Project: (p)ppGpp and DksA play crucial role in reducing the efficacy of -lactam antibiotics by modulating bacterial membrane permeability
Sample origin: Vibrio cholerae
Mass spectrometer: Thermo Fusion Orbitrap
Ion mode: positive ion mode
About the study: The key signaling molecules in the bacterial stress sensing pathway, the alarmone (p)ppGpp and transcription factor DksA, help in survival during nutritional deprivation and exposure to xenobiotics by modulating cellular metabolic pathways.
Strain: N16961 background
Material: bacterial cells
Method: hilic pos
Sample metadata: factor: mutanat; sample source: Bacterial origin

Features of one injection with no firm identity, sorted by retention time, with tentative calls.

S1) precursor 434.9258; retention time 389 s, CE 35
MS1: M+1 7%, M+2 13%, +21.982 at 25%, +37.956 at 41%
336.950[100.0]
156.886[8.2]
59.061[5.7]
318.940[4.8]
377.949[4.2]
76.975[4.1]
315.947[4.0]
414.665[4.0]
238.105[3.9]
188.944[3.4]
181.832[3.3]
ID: Reads as inorganic or metal-containing ion.

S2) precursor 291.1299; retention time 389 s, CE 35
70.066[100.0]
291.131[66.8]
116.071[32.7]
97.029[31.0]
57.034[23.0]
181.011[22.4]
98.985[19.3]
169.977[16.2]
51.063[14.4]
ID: Assigned ions: 116.071 C5H10NO2+, 70.066 C4H8N+. Tentatively Argininosuccinic acid, N=C(NCCCC(N)C(=O)O)NC(CC(=O)O)C(=O)O (C10H18N4O6, [M+H]+). The spectrum may be mixed.
Structure candidates for C10H18N4O6 [M+H]+, most likely first: Argininosuccinic acid, N=C(NCCCC(N)C(=O)O)NC(CC(=O)O)C(=O)O (68%) | other (32%)

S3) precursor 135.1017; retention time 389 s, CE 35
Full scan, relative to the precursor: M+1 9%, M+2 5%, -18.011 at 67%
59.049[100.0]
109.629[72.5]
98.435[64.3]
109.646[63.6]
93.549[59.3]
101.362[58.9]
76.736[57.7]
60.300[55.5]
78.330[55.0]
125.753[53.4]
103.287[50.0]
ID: Ion formula C6H15O3+; adduct and structure open. A better scan would help confirm this. Much of the strong signal is not assigned to this ion.

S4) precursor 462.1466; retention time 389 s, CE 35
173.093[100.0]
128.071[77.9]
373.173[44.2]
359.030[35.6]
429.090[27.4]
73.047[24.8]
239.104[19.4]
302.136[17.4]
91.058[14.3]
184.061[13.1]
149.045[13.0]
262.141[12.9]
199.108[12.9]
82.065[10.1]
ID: Reads as siloxane background ion. The spectrum may be mixed.

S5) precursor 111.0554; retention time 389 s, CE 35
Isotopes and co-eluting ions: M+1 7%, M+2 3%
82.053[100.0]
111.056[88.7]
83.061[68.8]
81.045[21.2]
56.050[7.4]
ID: Losses from the precursor: CO to 83.061, CH2O to 81.045. Fragment formulas: 83.061 C4H7N2+, 81.045 C4H5N2+, 56.050 C3H6N+. Likely Imidazole-4-acetaldehyde, O=CCc1c[nH]cn1 (C5H6N2O, [M+H]+). Class: Azoles.
Structure candidates for C5H6N2O [M+H]+, most likely first: Imidazole-4-acetaldehyde, O=CCc1c[nH]cn1 (82%) | other (18%)

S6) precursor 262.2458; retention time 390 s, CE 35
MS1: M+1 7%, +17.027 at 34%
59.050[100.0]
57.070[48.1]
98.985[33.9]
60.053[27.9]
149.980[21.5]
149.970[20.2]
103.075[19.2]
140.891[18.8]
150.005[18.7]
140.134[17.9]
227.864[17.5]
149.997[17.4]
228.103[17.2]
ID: Ion formula C15H33O3+; adduct and structure open. What was isolated is the M+1 isotope of that ion.

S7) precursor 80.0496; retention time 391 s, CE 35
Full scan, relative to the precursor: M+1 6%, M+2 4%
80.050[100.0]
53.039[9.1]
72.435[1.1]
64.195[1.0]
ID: Losses from the precursor: HCN to 53.039. Ion formula C5H6N+; adduct and structure open. A better scan would help confirm this.

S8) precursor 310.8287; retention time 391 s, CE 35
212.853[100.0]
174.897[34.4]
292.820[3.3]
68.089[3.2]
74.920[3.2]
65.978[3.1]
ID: Reads as inorganic or metal-containing ion. A better scan would help confirm this.

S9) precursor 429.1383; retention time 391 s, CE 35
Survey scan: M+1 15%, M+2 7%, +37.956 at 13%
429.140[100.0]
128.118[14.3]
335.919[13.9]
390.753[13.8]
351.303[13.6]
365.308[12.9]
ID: Ion formula C15H26KN4O8+; adduct and structure open. Another ion of the same compound would help confirm this.

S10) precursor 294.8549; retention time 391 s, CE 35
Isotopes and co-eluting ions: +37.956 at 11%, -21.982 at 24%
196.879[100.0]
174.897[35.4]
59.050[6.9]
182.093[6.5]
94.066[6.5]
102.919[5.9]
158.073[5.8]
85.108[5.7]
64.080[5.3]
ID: Reads as inorganic or metal-containing ion. A better scan would help confirm this.

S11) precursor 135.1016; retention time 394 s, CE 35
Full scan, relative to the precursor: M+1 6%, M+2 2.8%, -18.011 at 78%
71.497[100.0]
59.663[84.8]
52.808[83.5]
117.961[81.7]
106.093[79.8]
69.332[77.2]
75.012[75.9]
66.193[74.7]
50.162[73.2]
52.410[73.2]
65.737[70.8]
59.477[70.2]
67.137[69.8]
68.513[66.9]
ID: Tentative composition C6H15O3+. Much of the strong signal is not assigned to this ion.

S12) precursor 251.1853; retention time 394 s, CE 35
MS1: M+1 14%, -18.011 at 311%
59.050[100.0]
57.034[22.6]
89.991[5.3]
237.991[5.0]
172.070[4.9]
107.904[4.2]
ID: Peaks explained: 59.050 C3H7O+, 57.034 C3H5O+. Tentatively Tetrapropylene glycol, CC(O)COC(C)COC(C)COC(C)CO (C12H26O5, [M+H]+).
Structure candidates for C12H26O5 [M+H]+, most likely first: Tetrapropylene glycol, CC(O)COC(C)COC(C)COC(C)CO (65%) | CC(O)COC(C)COCC(C)OCC(C)O (6%) | other (29%)

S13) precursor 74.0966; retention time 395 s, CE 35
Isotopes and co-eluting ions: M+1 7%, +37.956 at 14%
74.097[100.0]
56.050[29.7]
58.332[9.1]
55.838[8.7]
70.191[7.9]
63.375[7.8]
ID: Ion formula C4H12N+; adduct and structure open. A better scan would help confirm this.

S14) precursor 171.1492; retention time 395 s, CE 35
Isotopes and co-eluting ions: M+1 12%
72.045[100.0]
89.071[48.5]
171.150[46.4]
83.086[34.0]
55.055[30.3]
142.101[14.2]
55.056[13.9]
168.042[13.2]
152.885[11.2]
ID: Fragments: 89.071 C3H9N2O+, 83.086 C6H11+, 72.045 C3H6NO+, 55.055 C4H7+. Ion C9H19N2O+, likely [M+H]+ of C9H18N2O; structure open.
Structure candidates for C9H18N2O [M+H]+, most likely first: 3-Cyclohexyl-1,1-dimethylurea, CN(C)C(=O)NC1CCCCC1 (13%) | other (87%)

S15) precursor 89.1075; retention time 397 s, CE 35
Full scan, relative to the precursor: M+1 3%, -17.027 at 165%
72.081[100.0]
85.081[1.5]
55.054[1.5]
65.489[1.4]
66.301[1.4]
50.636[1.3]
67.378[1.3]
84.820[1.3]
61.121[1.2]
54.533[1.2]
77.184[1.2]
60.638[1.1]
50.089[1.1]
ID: Losses from the precursor: NH3 to 72.081. Ion C4H13N2+, likely [M+H]+ of C4H12N2; structure open.
Structure candidates for C4H12N2 [M+H]+, most likely first: Putrescine, NCCCCN (37%) | 1,1-Dimethylethylenediamine, CN(C)CCN (4%) | N-Ethylethylenediamine, CCNCCN (4%) | other (55%)

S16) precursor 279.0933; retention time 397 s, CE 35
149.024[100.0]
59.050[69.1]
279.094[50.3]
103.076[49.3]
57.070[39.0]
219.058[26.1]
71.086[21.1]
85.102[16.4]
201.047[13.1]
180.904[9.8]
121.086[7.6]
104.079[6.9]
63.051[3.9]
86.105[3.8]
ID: Tentative composition C18H16OP+. The spectrum may be mixed.

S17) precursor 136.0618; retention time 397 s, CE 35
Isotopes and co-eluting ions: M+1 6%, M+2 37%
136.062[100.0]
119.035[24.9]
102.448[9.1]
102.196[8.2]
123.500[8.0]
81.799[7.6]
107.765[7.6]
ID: Losses from the precursor: NH3 to 119.035. Ion formula C5H6N5+; adduct and structure open. A better scan would help confirm this.

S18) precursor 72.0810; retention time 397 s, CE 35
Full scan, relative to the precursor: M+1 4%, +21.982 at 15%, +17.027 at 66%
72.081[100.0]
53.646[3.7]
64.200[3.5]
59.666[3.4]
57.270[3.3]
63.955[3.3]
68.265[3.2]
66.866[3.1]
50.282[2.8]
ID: Tentative composition C4H10N+. Another ion of the same compound would help confirm this.

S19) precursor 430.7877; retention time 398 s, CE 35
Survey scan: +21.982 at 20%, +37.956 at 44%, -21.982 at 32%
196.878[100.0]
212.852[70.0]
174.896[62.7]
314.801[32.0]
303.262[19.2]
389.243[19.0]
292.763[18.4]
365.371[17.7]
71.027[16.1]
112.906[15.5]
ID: Reads as inorganic or metal-containing ion.

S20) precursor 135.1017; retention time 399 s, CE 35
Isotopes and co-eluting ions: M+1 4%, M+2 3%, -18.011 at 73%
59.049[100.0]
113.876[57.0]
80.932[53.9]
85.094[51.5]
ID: Ion C6H15O3+, likely [M+H]+ of C6H14O3; structure open. Much of the strong signal is not assigned to this ion.

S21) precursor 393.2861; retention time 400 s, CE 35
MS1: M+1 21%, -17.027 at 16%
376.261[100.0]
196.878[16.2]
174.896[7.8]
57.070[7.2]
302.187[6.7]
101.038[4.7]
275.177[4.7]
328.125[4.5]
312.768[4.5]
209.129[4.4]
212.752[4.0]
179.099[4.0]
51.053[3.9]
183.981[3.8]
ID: Losses from the precursor: NH3 to 376.261. Tentative composition C21H37N4O3+. A better scan would help confirm this.

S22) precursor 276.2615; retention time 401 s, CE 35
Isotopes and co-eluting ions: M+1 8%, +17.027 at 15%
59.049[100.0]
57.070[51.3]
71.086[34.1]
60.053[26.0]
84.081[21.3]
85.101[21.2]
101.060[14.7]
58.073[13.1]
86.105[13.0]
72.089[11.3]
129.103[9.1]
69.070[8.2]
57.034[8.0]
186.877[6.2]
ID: Unknown.

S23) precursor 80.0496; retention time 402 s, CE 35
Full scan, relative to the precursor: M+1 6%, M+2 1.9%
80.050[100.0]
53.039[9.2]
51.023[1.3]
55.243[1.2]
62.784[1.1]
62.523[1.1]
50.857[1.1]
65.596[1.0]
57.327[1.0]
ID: Losses from the precursor: HCN to 53.039. Fragments: 53.039 C4H5+, 51.023 C4H3+. Ion formula C5H6N+; adduct and structure open.

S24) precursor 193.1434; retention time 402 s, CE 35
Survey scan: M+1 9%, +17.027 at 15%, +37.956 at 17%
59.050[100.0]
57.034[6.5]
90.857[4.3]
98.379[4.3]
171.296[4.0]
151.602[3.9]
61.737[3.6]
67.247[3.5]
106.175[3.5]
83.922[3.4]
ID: Main product ions: 59.050 C3H7O+, 57.034 C3H5O+. Ion formula C9H21O4+; adduct and structure open.
Structure candidates for C9H20O4 [M+H]+, most likely first: 2-[2-(2-hydroxypropoxy)propoxy]propan-1-ol, CC(O)COC(C)COC(C)CO (30%) | CC(CO)OCCCOCCCO (in silico) (3%) | other (67%)

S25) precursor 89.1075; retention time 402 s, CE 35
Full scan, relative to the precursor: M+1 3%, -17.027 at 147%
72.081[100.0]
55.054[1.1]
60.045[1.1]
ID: Losses from the precursor: NH3 to 72.081. Likely Putrescine, NCCCCN (C4H12N2, [M+H]+). Class: Organonitrogen compounds. A better scan would help confirm this.
Structure candidates for C4H12N2 [M+H]+, most likely first: Putrescine, NCCCCN (89%) | other (11%)

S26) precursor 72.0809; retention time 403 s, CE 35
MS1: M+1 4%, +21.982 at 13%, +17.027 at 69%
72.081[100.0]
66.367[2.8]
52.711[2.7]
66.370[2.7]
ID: Ion formula C4H10N+; adduct and structure open. Possibly formed in the source.

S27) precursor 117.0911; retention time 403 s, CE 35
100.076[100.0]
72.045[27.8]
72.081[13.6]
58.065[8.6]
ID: Tentative composition C6H13O2+. Possibly formed in the source. Much of the strong signal is not assigned to this ion. The spectrum may be mixed.

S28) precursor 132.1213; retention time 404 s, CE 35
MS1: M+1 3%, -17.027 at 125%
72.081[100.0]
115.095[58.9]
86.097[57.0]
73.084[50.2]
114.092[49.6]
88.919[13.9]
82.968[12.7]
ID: Losses from the precursor: NH3 to 115.095. C6H14N2O, seen as [M+H]+; assigned to N-acetylputrescine, CC(=O)NCCCCN. What was isolated is the M+1 isotope of that ion.

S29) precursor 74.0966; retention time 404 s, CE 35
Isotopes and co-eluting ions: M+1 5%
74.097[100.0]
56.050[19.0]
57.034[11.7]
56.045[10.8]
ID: Ion formula C4H12N+; adduct and structure open. A better scan would help confirm this.
